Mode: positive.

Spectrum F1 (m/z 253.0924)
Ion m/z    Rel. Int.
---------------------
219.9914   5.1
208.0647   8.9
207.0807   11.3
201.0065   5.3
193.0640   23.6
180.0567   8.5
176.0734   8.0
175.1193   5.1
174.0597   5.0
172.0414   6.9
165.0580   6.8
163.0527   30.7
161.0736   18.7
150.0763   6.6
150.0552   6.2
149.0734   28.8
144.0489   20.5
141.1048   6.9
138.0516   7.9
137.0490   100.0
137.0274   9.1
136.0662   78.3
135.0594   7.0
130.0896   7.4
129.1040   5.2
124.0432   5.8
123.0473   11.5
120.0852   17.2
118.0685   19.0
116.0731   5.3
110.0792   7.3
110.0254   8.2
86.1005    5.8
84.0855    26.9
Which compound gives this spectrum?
Tentative composition C10H13N4O4+. This scan alone may not settle the call. Some main peaks are unassigned, so the spectrum may be mixed. RT 43 s.

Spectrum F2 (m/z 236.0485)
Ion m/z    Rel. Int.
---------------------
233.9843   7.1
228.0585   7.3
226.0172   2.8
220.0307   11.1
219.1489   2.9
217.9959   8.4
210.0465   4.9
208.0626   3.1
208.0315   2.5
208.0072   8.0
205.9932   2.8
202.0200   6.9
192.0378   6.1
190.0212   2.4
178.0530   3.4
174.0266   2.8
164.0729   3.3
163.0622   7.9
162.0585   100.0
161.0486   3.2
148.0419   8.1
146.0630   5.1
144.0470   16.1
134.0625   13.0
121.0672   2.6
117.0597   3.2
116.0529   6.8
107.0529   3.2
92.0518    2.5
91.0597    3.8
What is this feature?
Tentative formulas, best first: C10H7FN3O3+ 0.15. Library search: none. RT 161 s.

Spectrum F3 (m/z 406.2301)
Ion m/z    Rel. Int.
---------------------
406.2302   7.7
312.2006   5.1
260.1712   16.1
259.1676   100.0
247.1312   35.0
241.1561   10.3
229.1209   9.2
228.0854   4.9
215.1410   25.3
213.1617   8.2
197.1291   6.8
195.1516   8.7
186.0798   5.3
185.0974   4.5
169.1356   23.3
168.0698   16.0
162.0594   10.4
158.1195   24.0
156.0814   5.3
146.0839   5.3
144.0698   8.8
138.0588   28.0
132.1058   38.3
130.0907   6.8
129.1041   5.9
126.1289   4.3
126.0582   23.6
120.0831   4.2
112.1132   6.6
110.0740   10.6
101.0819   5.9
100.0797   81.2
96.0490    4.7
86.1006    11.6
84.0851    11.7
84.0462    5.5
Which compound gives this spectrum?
Low-mass fragments fit 158.1195 C8H16NO2+, 129.1041 C6H13N2O+, 112.1132 C7H14N+, 84.0462 C4H6NO+. No formula scored well. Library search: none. RT 166 s.

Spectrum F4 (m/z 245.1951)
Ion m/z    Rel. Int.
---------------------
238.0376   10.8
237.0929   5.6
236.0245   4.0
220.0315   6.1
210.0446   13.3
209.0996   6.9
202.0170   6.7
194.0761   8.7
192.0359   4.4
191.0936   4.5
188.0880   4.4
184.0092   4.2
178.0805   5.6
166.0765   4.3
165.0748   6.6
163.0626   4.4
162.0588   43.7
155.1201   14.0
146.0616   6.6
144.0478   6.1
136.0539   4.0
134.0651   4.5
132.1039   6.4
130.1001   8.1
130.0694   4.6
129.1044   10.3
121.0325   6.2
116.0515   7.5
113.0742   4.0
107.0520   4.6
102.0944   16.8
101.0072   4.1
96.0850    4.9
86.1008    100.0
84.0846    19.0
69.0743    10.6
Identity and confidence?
No formula scored well. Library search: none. RT 167 s.

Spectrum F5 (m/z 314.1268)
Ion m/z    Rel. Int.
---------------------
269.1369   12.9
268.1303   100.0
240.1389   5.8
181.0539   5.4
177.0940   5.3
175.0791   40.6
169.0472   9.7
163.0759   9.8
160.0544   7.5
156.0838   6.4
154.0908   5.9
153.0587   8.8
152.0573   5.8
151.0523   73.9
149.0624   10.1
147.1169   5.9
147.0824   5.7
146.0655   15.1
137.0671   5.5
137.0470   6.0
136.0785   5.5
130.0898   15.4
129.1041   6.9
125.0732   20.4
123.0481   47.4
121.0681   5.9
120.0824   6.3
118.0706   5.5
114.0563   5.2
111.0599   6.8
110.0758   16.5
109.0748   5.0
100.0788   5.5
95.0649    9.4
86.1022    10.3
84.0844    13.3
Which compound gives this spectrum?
Low-mass fragments fit 129.1041 C6H13N2O+, 125.0732 C6H9N2O+, 120.0824 C8H10N+, 114.0563 C5H8NO2+. No formula scored well. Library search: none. RT 187 s.

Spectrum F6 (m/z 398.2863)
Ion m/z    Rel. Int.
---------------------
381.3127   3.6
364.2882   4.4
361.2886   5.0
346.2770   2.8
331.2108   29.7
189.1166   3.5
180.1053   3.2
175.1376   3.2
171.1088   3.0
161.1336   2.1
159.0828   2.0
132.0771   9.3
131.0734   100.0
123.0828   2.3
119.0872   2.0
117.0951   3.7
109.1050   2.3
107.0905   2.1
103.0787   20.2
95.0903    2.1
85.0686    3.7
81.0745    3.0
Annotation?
Tentative formulas, best first: C21H40N3O2S+ 0.08. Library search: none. RT 268 s.

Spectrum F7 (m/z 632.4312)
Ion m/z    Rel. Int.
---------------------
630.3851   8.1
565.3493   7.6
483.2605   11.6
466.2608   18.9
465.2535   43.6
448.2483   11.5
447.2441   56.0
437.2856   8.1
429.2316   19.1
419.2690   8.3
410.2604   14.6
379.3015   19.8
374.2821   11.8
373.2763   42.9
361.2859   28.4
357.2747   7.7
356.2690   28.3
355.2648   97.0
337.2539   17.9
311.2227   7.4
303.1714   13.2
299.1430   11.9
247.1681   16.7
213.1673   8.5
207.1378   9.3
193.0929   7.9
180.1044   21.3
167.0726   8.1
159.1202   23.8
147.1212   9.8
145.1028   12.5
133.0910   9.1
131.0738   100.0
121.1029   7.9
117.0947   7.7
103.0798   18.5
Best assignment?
Low-mass fragments fit 145.1028 C11H13+, 121.1029 C9H13+. No formula scored well. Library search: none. RT 303 s.

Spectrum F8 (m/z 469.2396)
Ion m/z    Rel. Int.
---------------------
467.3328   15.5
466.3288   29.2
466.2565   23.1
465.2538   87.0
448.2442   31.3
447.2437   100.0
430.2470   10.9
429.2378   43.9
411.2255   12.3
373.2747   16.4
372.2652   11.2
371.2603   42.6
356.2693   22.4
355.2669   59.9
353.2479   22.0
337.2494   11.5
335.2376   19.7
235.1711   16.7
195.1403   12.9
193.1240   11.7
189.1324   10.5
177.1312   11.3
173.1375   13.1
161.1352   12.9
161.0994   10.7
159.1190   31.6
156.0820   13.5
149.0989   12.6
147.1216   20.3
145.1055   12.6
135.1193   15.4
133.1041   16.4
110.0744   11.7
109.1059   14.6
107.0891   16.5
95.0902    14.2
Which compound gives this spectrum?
Tentative composition C22H38NaO9+. The call may need more than this one scan. Some main peaks are unassigned, so the spectrum may be mixed. RT 305 s.

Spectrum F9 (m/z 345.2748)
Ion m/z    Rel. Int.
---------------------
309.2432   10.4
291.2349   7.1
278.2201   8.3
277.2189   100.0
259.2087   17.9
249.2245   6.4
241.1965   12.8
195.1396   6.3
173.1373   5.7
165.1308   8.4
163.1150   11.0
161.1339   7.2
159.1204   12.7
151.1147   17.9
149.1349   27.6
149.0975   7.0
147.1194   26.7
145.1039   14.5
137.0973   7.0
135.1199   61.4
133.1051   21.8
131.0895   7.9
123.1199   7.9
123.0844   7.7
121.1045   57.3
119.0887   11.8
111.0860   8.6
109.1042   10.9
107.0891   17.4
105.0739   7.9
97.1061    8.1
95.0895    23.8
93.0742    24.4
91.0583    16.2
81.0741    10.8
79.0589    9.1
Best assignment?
No formula scored well. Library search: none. RT 375 s.

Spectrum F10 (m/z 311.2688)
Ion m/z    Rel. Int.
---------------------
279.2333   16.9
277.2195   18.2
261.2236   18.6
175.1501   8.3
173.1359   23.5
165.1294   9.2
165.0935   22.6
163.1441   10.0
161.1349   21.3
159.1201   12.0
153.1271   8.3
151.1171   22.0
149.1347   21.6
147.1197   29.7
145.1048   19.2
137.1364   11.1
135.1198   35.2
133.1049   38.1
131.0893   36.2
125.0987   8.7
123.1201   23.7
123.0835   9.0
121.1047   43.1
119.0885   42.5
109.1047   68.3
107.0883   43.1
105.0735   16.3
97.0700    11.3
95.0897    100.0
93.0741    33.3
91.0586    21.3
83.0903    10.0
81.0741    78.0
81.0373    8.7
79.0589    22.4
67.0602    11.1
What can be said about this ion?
Low-mass fragments fit 165.1294 C11H17O+, 163.1441 C7H19N2O2+, 149.1347 C11H17+. No formula scored well. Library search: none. RT 396 s.

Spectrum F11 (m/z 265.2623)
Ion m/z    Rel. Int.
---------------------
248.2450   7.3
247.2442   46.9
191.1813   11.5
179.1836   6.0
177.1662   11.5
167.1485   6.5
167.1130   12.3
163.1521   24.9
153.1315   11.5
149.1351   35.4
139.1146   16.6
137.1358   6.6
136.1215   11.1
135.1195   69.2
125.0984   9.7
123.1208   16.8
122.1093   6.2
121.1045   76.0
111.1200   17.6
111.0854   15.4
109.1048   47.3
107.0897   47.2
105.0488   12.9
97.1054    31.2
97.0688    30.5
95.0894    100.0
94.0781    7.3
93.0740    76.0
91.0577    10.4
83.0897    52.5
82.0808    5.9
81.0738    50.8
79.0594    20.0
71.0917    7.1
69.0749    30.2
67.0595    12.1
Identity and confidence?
No formula scored well. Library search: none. RT 436 s.

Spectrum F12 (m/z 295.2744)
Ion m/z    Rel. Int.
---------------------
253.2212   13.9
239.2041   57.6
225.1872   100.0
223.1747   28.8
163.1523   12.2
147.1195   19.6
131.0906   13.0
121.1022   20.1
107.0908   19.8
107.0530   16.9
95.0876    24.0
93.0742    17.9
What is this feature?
Low-mass fragments fit 121.1022 C9H13+, 95.0876 C7H11+. No formula scored well. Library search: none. RT 445 s.

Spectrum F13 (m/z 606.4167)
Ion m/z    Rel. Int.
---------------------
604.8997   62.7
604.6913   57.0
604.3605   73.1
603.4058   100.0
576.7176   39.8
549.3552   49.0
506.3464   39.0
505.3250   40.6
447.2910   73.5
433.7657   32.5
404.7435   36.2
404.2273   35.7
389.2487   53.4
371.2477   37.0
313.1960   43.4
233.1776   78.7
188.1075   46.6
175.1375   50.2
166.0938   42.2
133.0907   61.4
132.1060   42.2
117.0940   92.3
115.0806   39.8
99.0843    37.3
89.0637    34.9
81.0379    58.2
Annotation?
Tentative composition C31H61NO8P+. RT 522 s.

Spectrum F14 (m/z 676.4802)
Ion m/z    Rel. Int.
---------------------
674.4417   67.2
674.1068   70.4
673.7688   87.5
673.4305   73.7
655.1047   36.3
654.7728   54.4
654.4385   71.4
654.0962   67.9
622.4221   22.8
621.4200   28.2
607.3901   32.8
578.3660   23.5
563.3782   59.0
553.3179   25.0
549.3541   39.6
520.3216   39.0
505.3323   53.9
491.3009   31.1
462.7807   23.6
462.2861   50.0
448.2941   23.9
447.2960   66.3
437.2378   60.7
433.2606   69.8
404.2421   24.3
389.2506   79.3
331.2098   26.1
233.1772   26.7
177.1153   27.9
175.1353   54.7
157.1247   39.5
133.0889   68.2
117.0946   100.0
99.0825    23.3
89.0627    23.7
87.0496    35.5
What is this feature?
Low-mass fragments fit 157.1247 C9H17O2+, 99.0825 C6H11O+. No formula scored well. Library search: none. RT 564 s.

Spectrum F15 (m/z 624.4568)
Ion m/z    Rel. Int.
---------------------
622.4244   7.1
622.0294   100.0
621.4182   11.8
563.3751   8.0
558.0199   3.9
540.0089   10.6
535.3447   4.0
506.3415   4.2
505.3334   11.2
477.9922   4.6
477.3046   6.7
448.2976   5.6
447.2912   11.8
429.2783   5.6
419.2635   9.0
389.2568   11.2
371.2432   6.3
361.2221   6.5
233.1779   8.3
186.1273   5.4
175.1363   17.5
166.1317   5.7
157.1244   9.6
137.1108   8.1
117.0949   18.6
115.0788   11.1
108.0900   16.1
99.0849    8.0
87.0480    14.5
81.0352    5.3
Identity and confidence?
Low-mass fragments fit 157.1244 C9H17O2+, 81.0352 C5H5O+. No formula scored well. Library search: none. RT 611 s.

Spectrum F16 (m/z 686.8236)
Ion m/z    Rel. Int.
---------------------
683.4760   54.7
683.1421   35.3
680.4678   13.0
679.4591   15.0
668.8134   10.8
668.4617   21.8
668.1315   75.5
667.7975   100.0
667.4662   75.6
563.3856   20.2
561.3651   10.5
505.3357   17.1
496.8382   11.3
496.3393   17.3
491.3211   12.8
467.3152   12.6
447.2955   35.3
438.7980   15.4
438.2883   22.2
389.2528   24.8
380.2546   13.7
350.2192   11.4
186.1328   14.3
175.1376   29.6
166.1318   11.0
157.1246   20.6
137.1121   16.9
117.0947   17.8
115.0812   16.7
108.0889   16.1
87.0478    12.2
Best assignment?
Mass differences fit H2O to 668.8134. Low-mass fragments fit 157.1246 C9H17O2+. No formula scored well. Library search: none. RT 666 s.

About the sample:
Organism: Mus musculus
Acquired on: impact
Time: day 35 post-infection
Extract: 50% methanol
Latitude and longitude as deposited: 32.84 N, 117.26 W
Material: feces
Health: Chagas disease (infected)
Method: LC-MS C18 positive ESI, maXis Impact
Infection phase: post
Treatment: Trypanosoma cruzi infection (CL+Luc)
